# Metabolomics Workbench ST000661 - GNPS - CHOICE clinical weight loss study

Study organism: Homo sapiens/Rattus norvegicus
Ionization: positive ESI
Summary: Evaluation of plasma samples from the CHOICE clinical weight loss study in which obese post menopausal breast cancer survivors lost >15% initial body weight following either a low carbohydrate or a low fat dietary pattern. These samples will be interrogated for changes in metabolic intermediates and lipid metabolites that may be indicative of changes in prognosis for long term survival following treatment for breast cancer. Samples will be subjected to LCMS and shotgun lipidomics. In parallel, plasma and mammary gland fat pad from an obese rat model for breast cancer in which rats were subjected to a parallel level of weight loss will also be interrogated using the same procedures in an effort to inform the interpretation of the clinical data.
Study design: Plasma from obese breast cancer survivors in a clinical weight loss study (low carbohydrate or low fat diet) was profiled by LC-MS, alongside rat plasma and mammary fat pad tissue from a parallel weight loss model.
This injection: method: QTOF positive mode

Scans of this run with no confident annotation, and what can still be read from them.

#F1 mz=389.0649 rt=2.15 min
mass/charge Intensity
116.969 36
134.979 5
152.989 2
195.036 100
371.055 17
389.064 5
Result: The ion at 195.036 would be the monomer if this is a proton-bound dimer. Precursor loses H2O to 371.055. No confident formula. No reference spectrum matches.

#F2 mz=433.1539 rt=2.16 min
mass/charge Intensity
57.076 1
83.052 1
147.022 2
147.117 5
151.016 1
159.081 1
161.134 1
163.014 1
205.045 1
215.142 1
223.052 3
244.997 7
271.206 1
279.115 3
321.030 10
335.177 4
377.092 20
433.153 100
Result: Ion formula probably C24H27NaO4P+. This ion alone may not settle the call.
Fragment ions: 433.153 = precursor; 377.092 = C20H19NaO4P+; 321.030 = C16H11NaO4P+; 244.997 = C10H7NaO4P+; 163.014 = C3H9NaO4P+; 147.117 = C11H15+

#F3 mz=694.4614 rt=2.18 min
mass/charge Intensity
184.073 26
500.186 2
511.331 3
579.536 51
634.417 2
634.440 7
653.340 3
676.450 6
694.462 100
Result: Ion formula probably C35H69NO10P+. A better scan would help confirm this.

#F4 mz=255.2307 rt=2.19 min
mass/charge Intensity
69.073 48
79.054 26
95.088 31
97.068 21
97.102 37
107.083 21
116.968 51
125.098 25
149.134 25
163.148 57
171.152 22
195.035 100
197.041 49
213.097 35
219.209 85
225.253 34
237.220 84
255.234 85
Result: Precursor loses H2O to 237.220, 2 H2O to 219.209. Small ions: 97.102 C7H13+. No confident formula. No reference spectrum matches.

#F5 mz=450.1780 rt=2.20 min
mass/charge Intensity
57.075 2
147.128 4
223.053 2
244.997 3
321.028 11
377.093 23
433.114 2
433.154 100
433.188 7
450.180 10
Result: Precursor loses NH3 to 433.154. Candidate ion formulas, none certain: C19H32NO9S+ 0.31. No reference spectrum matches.

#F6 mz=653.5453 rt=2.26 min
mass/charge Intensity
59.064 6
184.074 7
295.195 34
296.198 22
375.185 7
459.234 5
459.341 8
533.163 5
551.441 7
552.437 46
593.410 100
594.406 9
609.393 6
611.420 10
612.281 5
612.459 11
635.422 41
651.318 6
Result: Ion formula probably C38H73N2O6+. This ion alone may not settle the call.

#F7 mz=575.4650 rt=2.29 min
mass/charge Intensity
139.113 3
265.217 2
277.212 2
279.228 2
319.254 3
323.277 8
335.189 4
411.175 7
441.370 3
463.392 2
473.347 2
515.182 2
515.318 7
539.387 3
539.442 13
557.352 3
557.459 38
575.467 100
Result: Ion formula probably C36H63O5+.

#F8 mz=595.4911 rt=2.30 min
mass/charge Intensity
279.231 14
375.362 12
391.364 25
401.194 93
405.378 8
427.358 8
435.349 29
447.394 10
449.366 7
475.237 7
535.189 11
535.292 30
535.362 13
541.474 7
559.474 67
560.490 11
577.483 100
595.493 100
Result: Likely formula C36H66O6 ([M+H]+, ion C36H67O6+). A better scan would help confirm this.
Fragment ions: 595.493 = precursor; 577.483 = C36H65O5+; 559.474 = C36H63O4+; 435.349 = C27H47O4+; 375.362 = C26H47O+; 279.231 = C18H31O2+

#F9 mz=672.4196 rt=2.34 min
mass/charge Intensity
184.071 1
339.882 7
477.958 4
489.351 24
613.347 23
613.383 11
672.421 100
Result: Ion formula probably C33H64NNaO9P+.
Fragment ions: 672.421 = precursor; 613.383 = C31H59NaO8P+; 613.347 = C30H55NaO9P+; 489.351 = C30H50O3P+

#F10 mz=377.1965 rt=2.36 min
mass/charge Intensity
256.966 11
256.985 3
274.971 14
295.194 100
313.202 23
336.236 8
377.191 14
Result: Candidate ion formulas, none certain: C22H25N4O2+ 0.21. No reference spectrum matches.

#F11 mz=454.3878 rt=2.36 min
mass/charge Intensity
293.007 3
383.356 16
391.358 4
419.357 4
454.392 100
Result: Ion formula probably C27H52NO4+. A better scan would help confirm this.
Fragment ions: 454.392 = precursor; 391.358 = C26H47O2+; 383.356 = C27H45N+•

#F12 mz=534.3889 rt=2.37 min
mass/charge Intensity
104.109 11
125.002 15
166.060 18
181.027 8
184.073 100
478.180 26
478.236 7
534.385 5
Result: Likely formula C28H56NO6P ([M+H]+, ion C28H57NO6P+).
Fragment ions: 184.073 = C5H15NO4P+; 181.027 = C5H10O5P+

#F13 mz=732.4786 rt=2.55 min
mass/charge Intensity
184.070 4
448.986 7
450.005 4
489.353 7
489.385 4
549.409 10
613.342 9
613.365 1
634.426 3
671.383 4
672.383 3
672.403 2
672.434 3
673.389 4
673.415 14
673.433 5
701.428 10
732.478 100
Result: Ion formula probably C38H71NO10P+. A better scan would help confirm this.

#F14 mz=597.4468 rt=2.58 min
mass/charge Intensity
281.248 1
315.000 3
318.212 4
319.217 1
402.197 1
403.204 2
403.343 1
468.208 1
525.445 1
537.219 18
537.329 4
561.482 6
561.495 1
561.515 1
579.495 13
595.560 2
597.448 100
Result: Ion formula probably C36H62NaO5+. This ion alone may not settle the call.

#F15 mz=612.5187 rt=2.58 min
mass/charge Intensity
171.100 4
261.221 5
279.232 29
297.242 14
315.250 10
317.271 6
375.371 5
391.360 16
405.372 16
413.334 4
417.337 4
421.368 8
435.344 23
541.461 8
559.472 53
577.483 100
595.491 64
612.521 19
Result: Likely formula C36H66O6 ([M+NH4]+, ion C36H70NO6+).
Fragment ions: 612.521 = precursor; 595.491 = C36H67O6+; 577.483 = C36H65O5+; 559.472 = C36H63O4+; 541.461 = C36H61O3+; 421.368 = C27H49O3+; 405.372 = C27H49O2+; 391.360 = C26H47O2+; 317.271 = C18H37O4+; 297.242 = C18H33O3+; 279.232 = C18H31O2+; 261.221 = C18H29O+

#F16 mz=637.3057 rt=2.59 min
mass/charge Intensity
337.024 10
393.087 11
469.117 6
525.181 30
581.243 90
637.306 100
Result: Ion formula probably C33H51O8P2+. This ion alone may not settle the call.
Fragment ions: 637.306 = precursor; 581.243 = C29H43O8P2+; 525.181 = C25H35O8P2+; 469.117 = C21H27O8P2+; 393.087 = C15H23O8P2+; 337.024 = C11H15O8P2+

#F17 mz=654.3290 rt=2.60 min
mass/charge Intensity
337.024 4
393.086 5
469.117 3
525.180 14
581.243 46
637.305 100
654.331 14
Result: Tentatively CC(C)(C)c1ccc(OP2(=O)OCC3(CO2)COP(=O)(Oc2ccc(C(C)(C)C)cc2C(C)(C)C)OC3)c(C(C)(C)C)c1 (C33H50O8P2, [M+NH4]+).
Chance of each structure for C33H50O8P2 [M+NH4]+: CC(C)(C)c1ccc(OP2(=O)OCC3(CO2)COP(=O)(Oc2ccc(C(C)(C)C)cc2C(C)(C)C)OC3)c(C(C)(C)C)c1 (0.63); not listed (0.37)
Fragment ions: 654.331 = precursor; 637.305 = C33H51O8P2+; 581.243 = C29H43O8P2+; 525.180 = C25H35O8P2+; 393.086 = C15H23O8P2+; 337.024 = C11H15O8P2+

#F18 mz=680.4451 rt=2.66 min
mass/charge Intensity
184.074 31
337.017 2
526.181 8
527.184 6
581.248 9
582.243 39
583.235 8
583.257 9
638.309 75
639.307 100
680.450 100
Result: Ion formula probably C34H67NO10P+. Some main peaks are unassigned, so the spectrum may be mixed.

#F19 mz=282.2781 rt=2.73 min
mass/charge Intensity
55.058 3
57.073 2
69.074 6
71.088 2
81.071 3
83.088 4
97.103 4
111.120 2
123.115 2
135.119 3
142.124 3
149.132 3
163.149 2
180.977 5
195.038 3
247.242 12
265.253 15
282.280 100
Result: The ion is C18H36NO+.

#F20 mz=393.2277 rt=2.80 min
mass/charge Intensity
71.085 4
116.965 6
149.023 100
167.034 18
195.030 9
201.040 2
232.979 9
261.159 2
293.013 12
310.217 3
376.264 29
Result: Candidate ion formulas, none certain: C22H33O6+ 0.44. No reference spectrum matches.

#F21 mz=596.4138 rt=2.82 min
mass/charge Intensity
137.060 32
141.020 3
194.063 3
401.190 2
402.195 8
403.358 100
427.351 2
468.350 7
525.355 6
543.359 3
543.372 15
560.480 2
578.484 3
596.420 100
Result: Candidate ion formulas, none certain: C33H58NO8+ 0.35. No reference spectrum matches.

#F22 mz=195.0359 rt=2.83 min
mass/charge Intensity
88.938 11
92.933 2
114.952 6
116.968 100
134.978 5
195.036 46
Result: Reads as inorganic or metal-containing ion.

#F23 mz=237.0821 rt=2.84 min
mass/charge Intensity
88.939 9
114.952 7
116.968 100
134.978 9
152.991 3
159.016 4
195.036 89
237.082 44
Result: Reads as calcium adduct ion (CaC8H21O3S+).

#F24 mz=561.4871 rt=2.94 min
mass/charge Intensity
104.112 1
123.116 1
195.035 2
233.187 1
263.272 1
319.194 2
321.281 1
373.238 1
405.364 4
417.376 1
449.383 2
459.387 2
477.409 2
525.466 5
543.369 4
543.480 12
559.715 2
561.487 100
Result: Ion formula probably C36H65O4+.
Fragment ions: 561.487 = precursor; 543.480 = C36H63O3+; 525.466 = C36H61O2+; 477.409 = C34H53O+; 459.387 = C30H51O3+; 417.376 = C28H49O2+; 321.281 = C21H37O2+; 263.272 = C19H35+; 123.116 = C9H15+

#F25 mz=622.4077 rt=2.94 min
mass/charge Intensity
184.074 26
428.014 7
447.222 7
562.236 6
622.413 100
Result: Probably PC 23:1;O, C31H60NO9P, as [M+H]+.
Fragment ions: 622.413 = precursor; 184.074 = C5H15NO4P+
